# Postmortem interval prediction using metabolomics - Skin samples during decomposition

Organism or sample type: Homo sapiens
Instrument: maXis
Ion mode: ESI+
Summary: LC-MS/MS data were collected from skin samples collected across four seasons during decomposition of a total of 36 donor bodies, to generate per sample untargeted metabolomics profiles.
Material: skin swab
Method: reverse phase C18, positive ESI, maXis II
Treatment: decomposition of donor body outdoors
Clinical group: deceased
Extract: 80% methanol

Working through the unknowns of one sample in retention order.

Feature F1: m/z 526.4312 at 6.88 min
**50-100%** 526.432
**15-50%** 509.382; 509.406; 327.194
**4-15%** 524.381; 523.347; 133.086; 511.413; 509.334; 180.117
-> Tentative composition C27H60NO8+. This scan alone may not settle the call.

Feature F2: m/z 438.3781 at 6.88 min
**50-100%** 421.352 [C23H49O6+ loss of NH3]
**15-50%** 422.347 [C22H48NO6+ loss of CH4]; 133.087
**4-15%** 177.112; 239.133; 239.152; 240.155; 299.261; 297.177; 263.227
-> Tentative composition C23H52NO6+. This scan alone may not settle the call. Confidence 0.76.

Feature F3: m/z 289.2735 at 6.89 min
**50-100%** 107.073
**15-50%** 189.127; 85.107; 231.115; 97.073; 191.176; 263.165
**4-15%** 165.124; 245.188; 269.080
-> Composition C17H37O3+; not identified further. This scan alone may not settle the call. Much of the strong signal is not assigned to this ion.

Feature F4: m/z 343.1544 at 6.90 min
**50-100%** 163.075 [C10H11O2+ (piece *CC(C)OC(=O)c1ccccc1)]
**15-50%** 105.035 [C7H5O+ benzoyl]
**4-15%** 163.029; 81.074; 341.141; 167.144; 233.232; 326.258; 275.088; 323.218
-> [M+H]+ of C20H22O5, probably Di(propylene glycol) dibenzoate, CC(COCC(C)OC(=O)c1ccccc1)OC(=O)c1ccccc1. Confidence 0.83.
Possible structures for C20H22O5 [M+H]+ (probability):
- Di(propylene glycol) dibenzoate, CC(COCC(C)OC(=O)c1ccccc1)OC(=O)c1ccccc1 0.83
- something else 0.17

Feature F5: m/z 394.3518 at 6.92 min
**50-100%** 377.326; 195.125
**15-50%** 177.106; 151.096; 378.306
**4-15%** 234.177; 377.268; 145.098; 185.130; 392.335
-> Composition C21H48NO5+; not identified further. This scan alone may not settle the call.

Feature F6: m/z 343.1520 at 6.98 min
**50-100%** 163.074 [C10H11O2+]
**15-50%** 105.033 [C7H5O+]; 163.045
**4-15%** 164.080; 301.170; 341.273; 253.222; 107.074; 181.123 [C11H17O2+]
**0-4%** 282.255
-> [M+H]+ of C20H22O5; best candidate, uncertain: Di(propylene glycol) dibenzoate, CC(COCC(C)OC(=O)c1ccccc1)OC(=O)c1ccccc1. This scan alone may not settle the call. Confidence 0.50.
Possible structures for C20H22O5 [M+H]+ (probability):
- Di(propylene glycol) dibenzoate, CC(COCC(C)OC(=O)c1ccccc1)OC(=O)c1ccccc1 0.50
- 3-(3-benzoyloxypropoxy)propyl benzoate, O=C(OCCCOCCCOC(=O)c1ccccc1)c1ccccc1 0.07
- 2-(2-benzoyloxypropoxy)propyl benzoate, CC(COC(=O)c1ccccc1)OCC(C)OC(=O)c1ccccc1 0.06
- something else 0.37

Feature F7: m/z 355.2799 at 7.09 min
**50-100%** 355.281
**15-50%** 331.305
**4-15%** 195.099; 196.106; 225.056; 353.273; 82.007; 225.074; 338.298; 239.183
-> Tentative composition C21H39O4+. This scan alone may not settle the call.

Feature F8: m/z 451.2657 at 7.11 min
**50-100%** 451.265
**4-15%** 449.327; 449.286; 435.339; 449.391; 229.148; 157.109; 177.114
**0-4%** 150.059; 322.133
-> Composition C23H40NaO7+; not identified further. Another ion of the same compound would help confirm this.

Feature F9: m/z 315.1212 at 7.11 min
**50-100%** 149.061 [C9H9O2+]
**15-50%** 150.063; 105.032 [C7H5O+]
**4-15%** 111.122; 123.113; 279.177; 295.247; 255.235; 185.152
**0-4%** 296.233
-> [M+H]+ of C18H18O5; best candidate, uncertain: Diethylene glycol dibenzoate, O=C(OCCOCCOC(=O)c1ccccc1)c1ccccc1. This scan alone may not settle the call. Confidence 0.62.
Possible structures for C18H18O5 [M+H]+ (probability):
- Diethylene glycol dibenzoate, O=C(OCCOCCOC(=O)c1ccccc1)c1ccccc1 0.62
- something else 0.38

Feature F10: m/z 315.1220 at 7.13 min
**50-100%** 149.059 [C9H9O2+]
**15-50%** 105.032 [C7H5O+]; 150.066; 149.033
**4-15%** 150.024; 255.227; 119.080; 153.119; 255.078; 268.995
-> [M+H]+ of C18H18O5; best candidate, uncertain: Diethylene glycol dibenzoate, O=C(OCCOCCOC(=O)c1ccccc1)c1ccccc1. This scan alone may not settle the call. Confidence 0.62.
Possible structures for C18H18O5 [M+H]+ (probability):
- Diethylene glycol dibenzoate, O=C(OCCOCCOC(=O)c1ccccc1)c1ccccc1 0.62
- something else 0.38

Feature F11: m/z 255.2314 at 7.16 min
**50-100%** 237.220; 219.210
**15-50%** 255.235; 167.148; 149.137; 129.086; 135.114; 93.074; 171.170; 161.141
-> C16H31O2+; most likely C16H30O2 as [M+H]+. No structure assigned. Much of the strong signal is not assigned to this ion.

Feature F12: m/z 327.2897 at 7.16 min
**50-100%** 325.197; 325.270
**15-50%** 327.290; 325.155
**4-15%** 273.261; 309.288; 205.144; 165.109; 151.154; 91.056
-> Losses from the precursor: 3 H2O to 273.261.

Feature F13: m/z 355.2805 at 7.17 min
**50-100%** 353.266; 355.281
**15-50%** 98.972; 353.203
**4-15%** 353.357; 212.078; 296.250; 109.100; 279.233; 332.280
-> Tentative composition C21H39O4+. This scan alone may not settle the call.

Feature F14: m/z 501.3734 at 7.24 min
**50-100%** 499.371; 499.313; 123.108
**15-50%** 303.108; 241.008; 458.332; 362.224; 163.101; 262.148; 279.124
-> Tentative composition C26H54NaO7+. Another ion of the same compound would help confirm this.

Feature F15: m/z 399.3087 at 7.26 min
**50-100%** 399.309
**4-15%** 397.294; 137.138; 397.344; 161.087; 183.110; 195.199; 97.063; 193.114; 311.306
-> No confident match or formula.

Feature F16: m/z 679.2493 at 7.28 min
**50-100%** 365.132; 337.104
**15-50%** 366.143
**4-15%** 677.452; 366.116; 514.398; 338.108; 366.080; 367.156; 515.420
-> No annotation.

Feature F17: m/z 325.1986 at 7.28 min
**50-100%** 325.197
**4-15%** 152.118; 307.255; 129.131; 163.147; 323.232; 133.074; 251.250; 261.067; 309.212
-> Composition C16H30NaO5+; not identified further. Another ion of the same compound would help confirm this.

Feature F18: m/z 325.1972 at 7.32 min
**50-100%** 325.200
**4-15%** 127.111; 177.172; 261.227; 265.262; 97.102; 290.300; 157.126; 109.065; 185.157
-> Composition C16H30NaO5+; not identified further. Another ion of the same compound would help confirm this.

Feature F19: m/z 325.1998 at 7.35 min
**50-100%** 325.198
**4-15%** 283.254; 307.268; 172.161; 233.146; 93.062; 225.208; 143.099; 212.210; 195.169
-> Composition C16H30NaO5+; not identified further. Another ion of the same compound would help confirm this.

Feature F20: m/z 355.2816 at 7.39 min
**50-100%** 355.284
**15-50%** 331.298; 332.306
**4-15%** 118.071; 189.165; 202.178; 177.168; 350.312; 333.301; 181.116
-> Tentative composition C21H39O4+. This scan alone may not settle the call.

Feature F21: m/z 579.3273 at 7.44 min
**50-100%** 262.995; 579.334 [precursor]; 180.988 [C4H6O6P+]
**15-50%** 449.195 [C20H34O9P+]; 505.248; 234.998 [C7H8O7P+]; 523.265 [C24H44O10P+ loss of C4H8]; 244.981
**4-15%** 506.266; 264.001
-> Tentative composition C28H52O10P+. Confidence 0.67.

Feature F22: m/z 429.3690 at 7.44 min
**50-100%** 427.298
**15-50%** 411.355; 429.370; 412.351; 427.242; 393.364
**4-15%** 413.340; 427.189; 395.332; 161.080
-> Tentative composition C29H49O2+. This scan alone may not settle the call. Much of the strong signal is not assigned to this ion.

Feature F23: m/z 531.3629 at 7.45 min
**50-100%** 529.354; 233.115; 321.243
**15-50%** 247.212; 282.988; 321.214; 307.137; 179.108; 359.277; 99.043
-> Candidate ion formulas, none certain: C27H51N2O8+, score 0.09.

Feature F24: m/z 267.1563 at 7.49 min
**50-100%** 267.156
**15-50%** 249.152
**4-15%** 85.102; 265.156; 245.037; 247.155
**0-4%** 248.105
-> Tentative composition C15H23O4+. This scan alone may not settle the call.

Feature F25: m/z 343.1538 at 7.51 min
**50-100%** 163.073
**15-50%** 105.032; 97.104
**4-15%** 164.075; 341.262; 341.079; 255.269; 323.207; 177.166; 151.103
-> Composition C20H23O5+; not identified further. This scan alone may not settle the call. Much of the strong signal is not assigned to this ion.

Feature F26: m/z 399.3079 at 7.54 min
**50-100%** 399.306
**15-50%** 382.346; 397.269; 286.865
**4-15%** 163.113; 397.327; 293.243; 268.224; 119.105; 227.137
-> Tentative composition C23H43O5+. This scan alone may not settle the call.

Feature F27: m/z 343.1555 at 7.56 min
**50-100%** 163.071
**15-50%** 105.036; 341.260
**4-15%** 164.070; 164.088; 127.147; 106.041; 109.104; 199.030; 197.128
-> Composition C20H23O5+; not identified further. This scan alone may not settle the call. Much of the strong signal is not assigned to this ion.

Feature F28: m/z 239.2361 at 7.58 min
**50-100%** 95.086 [C7H11+]
**15-50%** 109.101 [C8H13+]; 81.071 [C6H9+]; 85.102 [C6H13+]; 163.075; 137.135; 95.061; 123.116 [C9H15+]
**4-15%** 97.098; 165.146
-> C16H31O+; most likely C16H32O2 as [M+H-H2O]+. No structure assigned. Likely class: Fatty Acyls. This scan alone may not settle the call. Confidence 0.85.
Possible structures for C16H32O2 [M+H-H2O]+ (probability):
- Palmitic acid, CCCCCCCCCCCCCCCC(=O)O 0.42
- 2,3-dimethyltetradecanoic acid, CCCCCCCCCCCC(C)C(C)C(=O)O 0.03
- something else 0.55

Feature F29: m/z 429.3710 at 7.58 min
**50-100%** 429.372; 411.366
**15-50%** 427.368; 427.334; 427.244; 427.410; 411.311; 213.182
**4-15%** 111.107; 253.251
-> Tentative composition C29H49O2+. Much of the strong signal is not assigned to this ion.

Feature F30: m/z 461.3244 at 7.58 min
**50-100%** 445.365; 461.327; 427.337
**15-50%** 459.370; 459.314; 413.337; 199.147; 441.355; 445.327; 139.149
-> Tentative composition C28H45O5+. This scan alone may not settle the call.
